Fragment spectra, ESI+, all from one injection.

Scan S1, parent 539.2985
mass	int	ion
539.2961	1.00	precursor
407.2192	0.13	C24H32NaO4+
521.2884	0.05	C30H42NaO6+
477.2974	0.05	C29H42NaO4+
95.0856	0.03	C7H11+
109.1013	0.03	C8H13+
81.0700	0.02	C6H9+
121.1014	0.02
135.1170	0.02	C10H15+
107.0855	0.02	C8H11+
-> Best ion formula, uncertain: C30H44NaO7+. (p = 0.83). Observed at 291 s.

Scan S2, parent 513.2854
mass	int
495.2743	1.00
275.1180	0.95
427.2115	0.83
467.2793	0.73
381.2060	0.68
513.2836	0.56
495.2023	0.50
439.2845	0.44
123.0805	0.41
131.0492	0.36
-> Losses from the precursor: H2O to 495.2743, CH2O2 to 467.2793, C2H2O3 to 439.2845. Low-mass fragments fit 123.0805 C8H11O+. Observed at 293 s.

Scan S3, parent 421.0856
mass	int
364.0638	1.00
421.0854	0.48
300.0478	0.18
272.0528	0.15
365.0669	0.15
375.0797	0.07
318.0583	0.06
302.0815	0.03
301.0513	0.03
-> Candidate ion formulas, none certain: C22H17N2O5S+ (score 0.83, explains 79%). The first would be C22H16N2O5S as [M+H]+. If C22H17N2O5S+: main product ions: 375.0797 C21H15N2O3S+, 364.0638 C20H14NO4S+, 318.0583 C19H12NO2S+, 300.0478 C19H10NOS+, 272.0528 C18H10NS+. Observed at 291 s.

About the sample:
Organism: Alternaria
Instrument: Q Exactive
Preparation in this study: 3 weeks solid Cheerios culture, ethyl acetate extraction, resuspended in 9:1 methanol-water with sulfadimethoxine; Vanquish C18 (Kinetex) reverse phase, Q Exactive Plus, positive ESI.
Material: fungal culture extract
Time: 3 weeks
Extract: ethyl acetate
Method: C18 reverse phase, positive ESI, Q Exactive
Project: Chemical and Genetic Fungal Diversity
Keywords: LCMS, ALTERNARIA
MassIVE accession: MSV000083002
